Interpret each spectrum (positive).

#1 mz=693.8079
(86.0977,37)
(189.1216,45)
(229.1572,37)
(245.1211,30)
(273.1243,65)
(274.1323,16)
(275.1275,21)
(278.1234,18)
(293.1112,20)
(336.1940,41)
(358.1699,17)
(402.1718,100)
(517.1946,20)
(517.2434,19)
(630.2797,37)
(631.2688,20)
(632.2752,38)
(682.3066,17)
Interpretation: Fragments with one fitting formula: 86.0977 C5H12N+. RT = 4.5 min

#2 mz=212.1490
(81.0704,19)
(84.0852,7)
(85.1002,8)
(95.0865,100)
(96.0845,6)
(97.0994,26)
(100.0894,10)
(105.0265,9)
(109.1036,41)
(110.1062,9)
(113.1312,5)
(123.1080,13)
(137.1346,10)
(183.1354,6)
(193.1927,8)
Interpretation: Fragments with one fitting formula: 95.0865 C7H11+, 81.0704 C6H9+. RT = 7.0 min

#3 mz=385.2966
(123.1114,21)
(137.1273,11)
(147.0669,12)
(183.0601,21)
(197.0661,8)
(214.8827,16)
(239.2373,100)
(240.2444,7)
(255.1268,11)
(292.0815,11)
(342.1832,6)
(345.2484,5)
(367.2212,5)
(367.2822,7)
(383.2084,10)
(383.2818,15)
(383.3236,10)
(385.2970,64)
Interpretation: Candidate ion formulas, none certain: C23H37N4O+ (score 0.08, explains 36%). Losses from the precursor: C6H10O4 to 239.2373. RT = 7.6 min

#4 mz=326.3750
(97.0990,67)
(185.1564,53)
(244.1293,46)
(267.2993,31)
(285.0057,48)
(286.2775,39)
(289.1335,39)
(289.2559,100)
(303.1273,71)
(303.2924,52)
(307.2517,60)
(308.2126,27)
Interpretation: Ion formula probably C22H48N+. A better scan would help confirm this. RT = 6.9 min

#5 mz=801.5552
(167.1409,5)
(203.1369,3)
(219.1740,100) [C15H23O+]
(220.1792,21)
(221.1816,3)
(275.8744,4)
(347.1419,3)
(362.1414,3)
(370.1768,3)
(396.1458,4)
(414.3077,3)
(446.3181,4)
(572.8880,4)
(784.5252,4) [C48H70N3O6+]
(786.5257,3)
(787.1765,3)
(799.4926,3)
(801.5546,17) [C48H73N4O6+ precursor]
Interpretation: Tentatively Irganox 3114, CC(C)(C)c1cc(Cn2c(=O)n(Cc3cc(C(C)(C)C)c(O)c(C(C)(C)C)c3)c(=O)n(Cc3cc(C(C)(C)C)c(O)c(C(C)(C)C)c3)c2=O)cc(C(C)(C)C)c1O (C48H69N3O6, [M+NH4]+). Confidence 0.68. RT = 8.8 min.
Chance of each structure for C48H69N3O6 [M+NH4]+: Irganox 3114, CC(C)(C)c1cc(Cn2c(=O)n(Cc3cc(C(C)(C)C)c(O)c(C(C)(C)C)c3)c(=O)n(Cc3cc(C(C)(C)C)c(O)c(C(C)(C)C)c3)c2=O)cc(C(C)(C)C)c1O (0.68); none of these (0.32)

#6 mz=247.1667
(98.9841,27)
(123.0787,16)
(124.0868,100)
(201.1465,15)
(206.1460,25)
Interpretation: The ion at 124.0868 would be the monomer if this is a proton-bound dimer. Candidate ion formulas, none certain: C16H23O2+ (score 0.18, explains 50%). RT = 6.7 min

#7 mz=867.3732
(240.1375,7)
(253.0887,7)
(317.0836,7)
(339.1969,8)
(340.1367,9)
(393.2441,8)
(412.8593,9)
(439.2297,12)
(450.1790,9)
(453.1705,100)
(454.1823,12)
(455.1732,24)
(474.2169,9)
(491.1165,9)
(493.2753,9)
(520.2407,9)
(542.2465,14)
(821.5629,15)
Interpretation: Ion formula probably C46H52N8NaO8+. Another ion of the same compound would help confirm this. Confidence 0.59. RT = 5.2 min

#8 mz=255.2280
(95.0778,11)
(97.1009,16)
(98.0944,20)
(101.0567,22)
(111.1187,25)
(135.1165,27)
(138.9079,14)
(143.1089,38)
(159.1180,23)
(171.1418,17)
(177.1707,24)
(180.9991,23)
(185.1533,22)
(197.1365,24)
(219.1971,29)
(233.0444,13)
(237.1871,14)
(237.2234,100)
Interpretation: Unknown. RT = 6.7 min

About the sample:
Source: Staphylococcus epidermidis
Instrument: maXis
Study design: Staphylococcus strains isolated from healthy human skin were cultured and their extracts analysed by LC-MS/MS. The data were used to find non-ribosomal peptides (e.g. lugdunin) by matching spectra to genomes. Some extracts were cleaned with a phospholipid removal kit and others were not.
Setting: healthy human skin isolate
Medium: Tryptic Soy Broth
Extract: methanol
Material: bacterial culture supernatant extract
Data set: Staphylococcus healthy skin isolates
